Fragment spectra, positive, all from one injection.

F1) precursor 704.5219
pico 704.521 intens. 999 (C38H75NO8P+ (precursor))
pico 702.294 intens. 7
pico 575.503 intens. 128 (C37H67O4+)
pico 431.353 intens. 6
pico 184.073 intens. 273 (C5H15NO4P+)
Interpretation: Ion C38H75NO8P+, likely [M+H]+ of C38H74NO8P; structure open. Class: Glycerophospholipids. Observed at 323 s.

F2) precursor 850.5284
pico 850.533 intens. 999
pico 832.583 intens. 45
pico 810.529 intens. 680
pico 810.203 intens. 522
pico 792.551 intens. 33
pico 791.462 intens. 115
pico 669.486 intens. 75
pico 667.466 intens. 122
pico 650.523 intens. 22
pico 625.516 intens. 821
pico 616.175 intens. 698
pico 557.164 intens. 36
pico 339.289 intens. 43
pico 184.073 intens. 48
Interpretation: Tentative composition C48H78NNaO8P+. This ion alone may not settle the call. Observed at 325 s.

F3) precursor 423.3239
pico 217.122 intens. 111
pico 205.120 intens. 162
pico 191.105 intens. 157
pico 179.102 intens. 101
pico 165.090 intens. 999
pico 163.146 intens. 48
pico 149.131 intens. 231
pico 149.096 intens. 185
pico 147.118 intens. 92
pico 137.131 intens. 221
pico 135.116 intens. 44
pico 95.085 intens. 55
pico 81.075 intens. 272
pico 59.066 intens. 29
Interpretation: By mass alone: 149.096 C10H13O+, 95.085 C7H11+. Formula: undetermined. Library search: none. Observed at 325 s.

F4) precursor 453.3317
pico 453.335 intens. 111 (C28H46NaO3+ (precursor))
pico 435.375 intens. 32
pico 429.374 intens. 757
pico 411.360 intens. 46
pico 401.342 intens. 82 (C27H45O2+ loss of CHNaO)
pico 331.261 intens. 31
pico 261.185 intens. 39
pico 259.066 intens. 45
pico 233.156 intens. 47
pico 219.136 intens. 86 (C12H20NaO2+)
pico 215.142 intens. 38
pico 205.122 intens. 173 (C13H17O2+)
pico 204.116 intens. 37
pico 203.106 intens. 60 (C13H15O2+)
pico 201.128 intens. 65 (C14H17O+)
pico 191.107 intens. 204 (C12H15O2+)
pico 190.099 intens. 41
pico 189.128 intens. 39
pico 189.090 intens. 41
pico 187.112 intens. 65 (C13H15O+)
pico 187.037 intens. 49 (C9H8NaO3+)
pico 186.103 intens. 48
pico 177.127 intens. 48 (C12H17O+)
pico 177.091 intens. 210 (C11H13O2+)
pico 176.084 intens. 53
pico 175.113 intens. 88 (C12H15O+)
pico 175.075 intens. 33
pico 173.132 intens. 53 (C13H17+)
pico 173.096 intens. 59 (C12H13O+)
pico 165.091 intens. 999 (C10H13O2+)
pico 163.112 intens. 195 (C11H15O+)
pico 160.087 intens. 32
pico 159.117 intens. 69 (C12H15+)
pico 149.096 intens. 160 (C10H13O+)
pico 137.095 intens. 71 (C9H13O+)
pico 135.079 intens. 36
Interpretation: Tentative composition C28H46NaO3+. Observed at 325 s.
Possible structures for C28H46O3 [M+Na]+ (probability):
  Cc1c(O)cc2c(c1C=O)OC(C)(CCCC(C)CCCC(C)CCCC(C)C)CC2 (0.15)
  Cc1cc(O)c(C=O)c2c1OC(C)(CCCC(C)CCCC(C)CCCC(C)C)CC2 (0.08)
  CC(=O)Oc1ccc2c(c1)CCC(C)(CCCC(C)CCCC(C)CCCC(C)C)O2 (0.07)
  Cc1c(O)cc2c(c1C)OC(C)(CCCC(C)CCCC(C)CCCC(C)C)CC2=O (0.06)
  CC(=O)c1c(O)ccc2c1OC(C)(CCCC(C)CCCC(C)CCCC(C)C)CC2 (0.06)
  other (0.58)

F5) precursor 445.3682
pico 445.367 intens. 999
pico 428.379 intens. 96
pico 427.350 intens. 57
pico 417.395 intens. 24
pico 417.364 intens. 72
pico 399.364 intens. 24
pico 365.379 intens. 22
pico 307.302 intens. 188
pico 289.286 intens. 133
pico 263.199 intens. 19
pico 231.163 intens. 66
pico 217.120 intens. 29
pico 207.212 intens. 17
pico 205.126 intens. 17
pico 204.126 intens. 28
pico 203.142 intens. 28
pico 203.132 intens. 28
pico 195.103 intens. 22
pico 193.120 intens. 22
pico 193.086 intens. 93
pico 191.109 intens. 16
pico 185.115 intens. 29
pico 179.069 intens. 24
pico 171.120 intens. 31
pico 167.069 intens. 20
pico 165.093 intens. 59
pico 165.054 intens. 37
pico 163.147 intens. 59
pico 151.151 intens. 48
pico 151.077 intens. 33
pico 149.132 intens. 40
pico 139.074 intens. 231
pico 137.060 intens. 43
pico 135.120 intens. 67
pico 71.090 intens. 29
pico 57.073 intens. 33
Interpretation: Mass differences fit CH2O2 to 399.364. By mass alone: 149.132 C11H17+. Formula: undetermined. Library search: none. Observed at 328 s.

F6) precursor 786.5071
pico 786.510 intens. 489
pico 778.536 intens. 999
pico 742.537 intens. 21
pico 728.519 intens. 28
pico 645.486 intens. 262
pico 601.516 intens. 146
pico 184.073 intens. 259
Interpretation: Tentative composition C45H73NO8P+. This scan alone may not settle the call. Observed at 329 s.

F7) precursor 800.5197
pico 800.517 intens. 999 (C44H76NNaO8P+ (precursor))
pico 786.591 intens. 169
pico 786.508 intens. 780 (C43H74NNaO8P+ loss of CH2)
pico 778.535 intens. 930
pico 742.534 intens. 93
pico 741.440 intens. 104
pico 728.522 intens. 78
pico 645.483 intens. 782
pico 617.455 intens. 89
pico 601.515 intens. 447 (C37H70NaO4+)
pico 184.073 intens. 117
Interpretation: Tentative composition C44H76NNaO8P+. Class: Glycerophospholipids. This ion alone may not settle the call. Observed at 329 s.

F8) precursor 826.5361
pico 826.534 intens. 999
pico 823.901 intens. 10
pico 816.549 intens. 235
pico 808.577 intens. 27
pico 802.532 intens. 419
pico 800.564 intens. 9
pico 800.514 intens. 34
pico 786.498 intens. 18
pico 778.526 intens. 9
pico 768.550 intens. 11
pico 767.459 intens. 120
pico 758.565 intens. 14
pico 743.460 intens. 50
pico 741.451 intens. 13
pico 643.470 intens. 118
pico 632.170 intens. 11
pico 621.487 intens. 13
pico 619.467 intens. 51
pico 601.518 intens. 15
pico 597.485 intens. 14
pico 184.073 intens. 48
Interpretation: Tentative composition C46H78NNaO8P+. This scan alone may not settle the call. Observed at 329 s.

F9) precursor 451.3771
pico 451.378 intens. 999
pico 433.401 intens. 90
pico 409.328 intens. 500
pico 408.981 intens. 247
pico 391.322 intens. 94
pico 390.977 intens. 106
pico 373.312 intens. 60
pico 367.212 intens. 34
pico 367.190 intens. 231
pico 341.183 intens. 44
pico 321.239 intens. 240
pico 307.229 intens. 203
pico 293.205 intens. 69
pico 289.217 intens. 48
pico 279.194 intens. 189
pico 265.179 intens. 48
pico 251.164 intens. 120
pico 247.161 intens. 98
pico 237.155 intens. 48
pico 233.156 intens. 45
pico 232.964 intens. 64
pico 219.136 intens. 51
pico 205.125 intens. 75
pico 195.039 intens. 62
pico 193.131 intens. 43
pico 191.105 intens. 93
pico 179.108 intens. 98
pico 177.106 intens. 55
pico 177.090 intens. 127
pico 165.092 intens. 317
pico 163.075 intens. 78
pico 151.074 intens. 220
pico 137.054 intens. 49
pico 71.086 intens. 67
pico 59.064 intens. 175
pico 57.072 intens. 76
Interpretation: By mass alone: 165.092 C10H13O2+, 71.086 C5H11+. Formula: undetermined. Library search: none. Observed at 333 s.

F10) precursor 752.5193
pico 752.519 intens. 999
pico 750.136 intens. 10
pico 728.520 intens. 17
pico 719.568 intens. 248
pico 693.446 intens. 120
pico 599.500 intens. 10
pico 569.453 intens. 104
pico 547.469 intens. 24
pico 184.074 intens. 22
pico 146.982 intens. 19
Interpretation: Tentative composition C40H76NNaO8P+. Observed at 335 s.

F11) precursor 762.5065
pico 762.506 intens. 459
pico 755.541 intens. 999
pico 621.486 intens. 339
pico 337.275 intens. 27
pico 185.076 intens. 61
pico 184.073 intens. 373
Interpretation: Tentative composition C43H73NO8P+. Observed at 336 s.

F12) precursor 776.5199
pico 776.520 intens. 999 (C44H75NO8P+ (precursor))
pico 762.506 intens. 386 (C43H73NO8P+ loss of CH2)
pico 755.540 intens. 431
pico 731.544 intens. 12
pico 730.532 intens. 26
pico 718.534 intens. 16
pico 717.444 intens. 105
pico 704.519 intens. 16
pico 621.485 intens. 422
pico 593.452 intens. 130
pico 591.525 intens. 15
pico 571.474 intens. 11
pico 371.099 intens. 10
pico 340.293 intens. 42
pico 339.288 intens. 50 (C21H39O3+)
pico 337.275 intens. 27 (C21H37O3+)
pico 184.073 intens. 61 (C5H15NO4P+)
pico 146.983 intens. 12
Interpretation: Tentative composition C44H75NO8P+. Observed at 336 s.

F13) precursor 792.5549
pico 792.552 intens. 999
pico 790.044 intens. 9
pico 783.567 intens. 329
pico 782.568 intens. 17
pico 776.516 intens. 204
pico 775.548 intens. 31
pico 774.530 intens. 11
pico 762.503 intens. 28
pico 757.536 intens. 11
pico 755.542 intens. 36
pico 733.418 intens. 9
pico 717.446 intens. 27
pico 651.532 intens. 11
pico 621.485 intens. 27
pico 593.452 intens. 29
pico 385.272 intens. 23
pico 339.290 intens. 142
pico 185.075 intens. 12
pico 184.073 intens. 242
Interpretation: Tentative composition C45H79NO8P+. This scan alone may not settle the call. Observed at 336 s.

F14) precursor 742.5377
pico 742.537 intens. 999 (C41H77NO8P+ (precursor))
pico 740.185 intens. 9
pico 738.511 intens. 162
pico 731.540 intens. 96
pico 597.487 intens. 136
pico 184.073 intens. 293 (C5H15NO4P+)
Interpretation: Tentative composition C41H77NO8P+. This scan alone may not settle the call. Observed at 339 s.

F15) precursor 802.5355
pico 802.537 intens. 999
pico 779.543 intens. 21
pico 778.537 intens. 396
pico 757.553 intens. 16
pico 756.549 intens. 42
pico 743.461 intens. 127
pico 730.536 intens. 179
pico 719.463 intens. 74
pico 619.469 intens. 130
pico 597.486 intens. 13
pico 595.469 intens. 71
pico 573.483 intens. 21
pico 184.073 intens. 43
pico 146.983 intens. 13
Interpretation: Tentative composition C44H78NNaO8P+. Observed at 344 s.

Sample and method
Organism or sample type: Rattus norvegicus
Preparation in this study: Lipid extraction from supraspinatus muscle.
Health: rotator cuff tear
Material: supraspinatus muscle
Time: 10 days after surgery
Setting: left shoulder
Data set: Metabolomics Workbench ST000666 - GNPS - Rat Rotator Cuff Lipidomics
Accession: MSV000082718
